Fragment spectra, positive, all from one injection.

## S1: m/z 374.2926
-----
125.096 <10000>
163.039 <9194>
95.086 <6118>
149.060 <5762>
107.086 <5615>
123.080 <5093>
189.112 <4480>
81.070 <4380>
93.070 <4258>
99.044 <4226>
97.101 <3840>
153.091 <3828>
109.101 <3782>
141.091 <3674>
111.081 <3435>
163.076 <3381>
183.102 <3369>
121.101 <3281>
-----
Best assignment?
Low-mass fragments fit 125.096 C8H13O+, 121.101 C9H13+, 111.081 C7H11O+, 109.101 C8H13+, 107.086 C8H11+, 97.101 C7H13+, 95.086 C7H11+, 93.070 C7H9+, 81.070 C6H9+. Retention 191 s.

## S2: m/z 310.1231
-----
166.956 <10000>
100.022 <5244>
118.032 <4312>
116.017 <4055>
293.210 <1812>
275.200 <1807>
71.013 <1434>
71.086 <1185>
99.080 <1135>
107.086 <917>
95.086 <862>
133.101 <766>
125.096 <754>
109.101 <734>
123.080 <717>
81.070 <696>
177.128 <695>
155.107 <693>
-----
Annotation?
Likely formula C12H24NO4PS ([M+H]+, ion C12H25NO4PS+). This scan alone may not settle the call. Confidence 0.75. Retention 194 s.
Assigned peaks: 71.086 C5H11+; 81.070 C6H9+; 95.086 C7H11+; 99.080 C6H11O+; 100.022 C4H6NS+; 107.086 C8H11+; 109.101 C8H13+; 116.017 C4H6NOS+ loss of C8H19O3P; 118.032 C4H8NOS+ loss of C8H17O3P; 123.080 C8H11O+ loss of C4H14NO3PS; 125.096 C8H13O+ loss of C4H12NO3PS; 133.101 C10H13+ loss of C2H12NO4PS; 166.956 C3H4O4PS+ loss of C9H21N

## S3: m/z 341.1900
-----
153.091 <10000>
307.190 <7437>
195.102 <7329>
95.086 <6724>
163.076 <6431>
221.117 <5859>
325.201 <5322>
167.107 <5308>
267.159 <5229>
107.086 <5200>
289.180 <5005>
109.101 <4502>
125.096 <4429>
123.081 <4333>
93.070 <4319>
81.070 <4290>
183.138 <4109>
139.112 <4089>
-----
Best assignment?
Low-mass fragments fit 123.081 C8H11O+, 109.101 C8H13+, 107.086 C8H11+, 95.086 C7H11+, 93.070 C7H9+, 81.070 C6H9+. Retention 190 s.

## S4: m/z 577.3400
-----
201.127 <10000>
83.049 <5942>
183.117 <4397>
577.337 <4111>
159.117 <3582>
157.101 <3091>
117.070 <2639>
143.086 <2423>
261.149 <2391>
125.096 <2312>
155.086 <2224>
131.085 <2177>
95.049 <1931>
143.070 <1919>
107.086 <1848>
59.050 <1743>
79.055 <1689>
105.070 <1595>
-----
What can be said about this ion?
Tentative composition C32H49O9+. This scan alone may not settle the call. Confidence 0.82. Retention 190 s.
Assigned peaks: 59.050 C3H7O+; 79.055 C6H7+; 83.049 C5H7O+; 95.049 C6H7O+; 105.070 C8H9+; 107.086 C8H11+; 117.070 C9H9+; 125.096 C8H13O+; 131.085 C10H11+; 143.070 C7H11O3+; 143.086 C11H11+; 155.086 C12H11+; 157.101 C12H13+; 159.117 C12H15+; 183.117 C14H15+; 201.127 C14H17O+; 261.149 C16H21O3+; 577.337 precursor

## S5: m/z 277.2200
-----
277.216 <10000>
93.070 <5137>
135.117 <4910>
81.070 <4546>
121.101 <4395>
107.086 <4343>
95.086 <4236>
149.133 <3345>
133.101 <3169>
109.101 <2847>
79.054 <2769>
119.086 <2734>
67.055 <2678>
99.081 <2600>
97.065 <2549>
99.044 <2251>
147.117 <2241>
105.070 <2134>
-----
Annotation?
Low-mass fragments fit 67.055 C5H7+. Tentative formulas, best first: C15H33O2S+ 0.20. Retention 192 s.

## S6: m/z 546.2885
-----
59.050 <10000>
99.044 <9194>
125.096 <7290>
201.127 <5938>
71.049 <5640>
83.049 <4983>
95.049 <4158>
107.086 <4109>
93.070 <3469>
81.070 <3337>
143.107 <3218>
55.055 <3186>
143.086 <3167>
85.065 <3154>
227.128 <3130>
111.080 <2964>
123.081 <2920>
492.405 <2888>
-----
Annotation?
Low-mass fragments fit 143.107 C8H15O2+, 143.086 C11H11+, 125.096 C8H13O+, 123.081 C8H11O+, 107.086 C8H11+, 93.070 C7H9+, 85.065 C5H9O+, 81.070 C6H9+, 71.049 C4H7O+, 59.050 C3H7O+, 55.055 C4H7+. Tentative formulas, best first: C26H44NO11+ 0.20; C30H44NO6S+ 0.08. Retention 194 s.

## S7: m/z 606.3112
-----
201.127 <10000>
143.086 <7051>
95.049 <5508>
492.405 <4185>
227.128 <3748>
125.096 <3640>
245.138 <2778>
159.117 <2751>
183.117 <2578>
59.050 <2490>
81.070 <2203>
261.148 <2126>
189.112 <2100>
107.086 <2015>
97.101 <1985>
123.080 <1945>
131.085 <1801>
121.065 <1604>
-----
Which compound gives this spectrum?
Tentative formulas, best first: C28H48NO13+ 0.73. If right, neutral C28H44O13, [M+NH4]+. Assuming C28H48NO13+: peaks explained: 261.148 C16H21O3+, 245.138 C12H21O5+, 227.128 C12H19O4+, 201.127 C14H17O+, 189.112 C9H17O4+, 183.117 C14H15+, 159.117 C12H15+, 143.086 C11H11+, 131.085 C10H11+, 125.096 C8H13O+, 123.080 C8H11O+, 121.065 C8H9O+, 107.086 C8H11+, 97.101 C7H13+, 95.049 C6H7O+, 81.070 C6H9+, 59.050 C3H7O+. Retention 193 s.

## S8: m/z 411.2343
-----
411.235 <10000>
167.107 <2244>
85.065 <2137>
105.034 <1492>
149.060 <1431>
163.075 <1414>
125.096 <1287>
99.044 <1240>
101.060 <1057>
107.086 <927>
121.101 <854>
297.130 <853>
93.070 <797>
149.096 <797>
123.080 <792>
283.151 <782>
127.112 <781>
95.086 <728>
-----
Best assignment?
Low-mass fragments fit 121.101 C9H13+, 107.086 C8H11+, 101.060 C5H9O2+, 95.086 C7H11+, 93.070 C7H9+, 85.065 C5H9O+. Tentative formulas, best first: C17H35N2O9+ 0.17. Retention 190 s.

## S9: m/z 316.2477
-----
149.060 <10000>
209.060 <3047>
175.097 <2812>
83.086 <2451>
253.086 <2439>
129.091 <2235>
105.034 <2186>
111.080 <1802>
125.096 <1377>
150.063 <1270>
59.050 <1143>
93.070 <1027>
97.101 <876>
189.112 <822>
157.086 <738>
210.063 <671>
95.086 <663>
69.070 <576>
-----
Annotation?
Tentative composition C17H34NO4+. This scan alone may not settle the call. Confidence 0.83. Retention 190 s.
Assigned peaks: 59.050 C3H7O+; 69.070 C5H9+; 83.086 C6H11+; 93.070 C7H9+; 95.086 C7H11+; 97.101 C7H13+; 105.034 C7H5O+; 111.080 C7H11O+; 125.096 C8H13O+ loss of C9H21NO3; 129.091 C7H13O2+ loss of C10H21NO2; 149.060 C9H9O2+ loss of C8H25NO2; 157.086 C8H13O3+ loss of C9H21NO; 175.097 C8H15O4+ loss of C9H19N; 189.112 C9H17O4+ loss of C8H17N

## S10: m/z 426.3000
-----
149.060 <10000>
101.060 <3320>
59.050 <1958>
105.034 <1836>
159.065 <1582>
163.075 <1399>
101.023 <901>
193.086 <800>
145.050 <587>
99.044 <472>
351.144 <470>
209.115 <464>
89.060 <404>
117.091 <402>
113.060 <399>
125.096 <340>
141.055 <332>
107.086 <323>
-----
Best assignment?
Tentative composition C27H40NO3+. Confidence 0.61. Retention 193 s.
Assigned peaks: 59.050 C3H7O+; 99.044 C5H7O2+; 101.023 C4H5O3+; 101.060 C5H9O2+; 105.034 C7H5O+; 117.091 C6H13O2+; 149.060 C9H9O2+; 163.075 C10H11O2+; 193.086 C11H13O3+

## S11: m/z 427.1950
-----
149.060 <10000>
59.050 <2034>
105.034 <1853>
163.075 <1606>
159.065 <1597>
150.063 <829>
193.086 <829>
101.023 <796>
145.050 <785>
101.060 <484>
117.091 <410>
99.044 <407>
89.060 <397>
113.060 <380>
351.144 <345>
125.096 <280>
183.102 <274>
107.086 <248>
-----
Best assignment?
Tentative formulas, best first: C21H31O9+ 0.60. If right, neutral C21H30O9, [M+H]+. Assuming C21H31O9+: peaks explained: 193.086 C11H13O3+, 163.075 C10H11O2+, 159.065 C7H11O4+, 149.060 C9H9O2+, 145.050 C6H9O4+, 117.091 C6H13O2+, 105.034 C7H5O+, 101.060 C5H9O2+, 101.023 C4H5O3+, 99.044 C5H7O2+, 59.050 C3H7O+. Retention 194 s.

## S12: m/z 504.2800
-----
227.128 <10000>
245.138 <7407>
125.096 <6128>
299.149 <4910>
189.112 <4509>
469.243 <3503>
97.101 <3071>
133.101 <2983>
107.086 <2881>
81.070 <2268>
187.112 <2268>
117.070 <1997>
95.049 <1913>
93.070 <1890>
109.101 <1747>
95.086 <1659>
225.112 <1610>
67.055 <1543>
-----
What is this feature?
Likely formula C24H38O10 ([M+NH4]+, ion C24H42NO10+). This scan alone may not settle the call. Confidence 0.85. Retention 192 s.
Assigned peaks: 67.055 C5H7+; 81.070 C6H9+; 93.070 C7H9+; 95.049 C6H7O+; 95.086 C7H11+; 97.101 C7H13+; 107.086 C8H11+; 109.101 C8H13+; 117.070 C9H9+; 125.096 C8H13O+; 133.101 C10H13+; 187.112 C13H15O+; 189.112 C9H17O4+; 225.112 C12H17O4+; 227.128 C12H19O4+; 245.138 C12H21O5+; 299.149 C15H23O6+; 469.243 C24H37O9+ loss of H2O + NH3

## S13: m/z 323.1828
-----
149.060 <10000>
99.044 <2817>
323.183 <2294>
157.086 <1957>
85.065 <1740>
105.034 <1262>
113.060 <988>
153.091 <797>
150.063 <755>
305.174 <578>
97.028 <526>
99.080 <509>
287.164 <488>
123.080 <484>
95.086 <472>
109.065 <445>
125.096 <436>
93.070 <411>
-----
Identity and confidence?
Low-mass fragments fit 157.086 C8H13O3+, 85.065 C5H9O+. Tentative formulas, best first: C16H28NaO5+ 0.09; C13H27N2O7+ 0.08. Retention 193 s.

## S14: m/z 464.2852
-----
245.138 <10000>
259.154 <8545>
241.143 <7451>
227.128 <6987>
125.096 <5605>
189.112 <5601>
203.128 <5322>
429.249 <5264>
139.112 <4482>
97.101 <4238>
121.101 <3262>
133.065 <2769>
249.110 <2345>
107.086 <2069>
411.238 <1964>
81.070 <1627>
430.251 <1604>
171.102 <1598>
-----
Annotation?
Tentative composition C22H42NO9+. Retention 192 s.
Assigned peaks: 81.070 C6H9+; 97.101 C7H13+; 107.086 C8H11+; 121.101 C9H13+; 125.096 C8H13O+; 133.065 C9H9O+; 139.112 C9H15O+; 171.102 C9H15O3+; 189.112 C9H17O4+; 203.128 C10H19O4+; 227.128 C12H19O4+; 241.143 C13H21O4+; 245.138 C12H21O5+; 259.154 C13H23O5+; 411.238 C22H35O7+ loss of 2 H2O + NH3; 429.249 C22H37O8+ loss of H2O + NH3

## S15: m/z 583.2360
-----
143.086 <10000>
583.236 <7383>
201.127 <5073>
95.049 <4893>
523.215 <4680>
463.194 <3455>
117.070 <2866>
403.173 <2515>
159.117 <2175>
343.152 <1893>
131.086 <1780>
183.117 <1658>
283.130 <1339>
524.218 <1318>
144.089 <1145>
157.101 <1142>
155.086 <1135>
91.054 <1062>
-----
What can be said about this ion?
Tentative composition C26H40NaO13+. Confidence 0.74. Retention 193 s.
Assigned peaks: 91.054 C7H7+; 95.049 C6H7O+; 117.070 C9H9+; 131.086 C10H11+; 143.086 C11H11+; 155.086 C12H11+; 157.101 C12H13+; 159.117 C12H15+; 183.117 C14H15+; 201.127 C14H17O+; 283.130 C16H20NaO3+; 343.152 C18H24NaO5+; 403.173 C20H28NaO7+ loss of C6H12O6; 523.215 C24H36NaO11+ loss of C2H4O2; 583.236 precursor

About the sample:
Species: Homo sapiens
Acquired on: Q Exactive
Material: arm skin swab
Time: day 1
Extract: ethanol-water (9:1)
Method: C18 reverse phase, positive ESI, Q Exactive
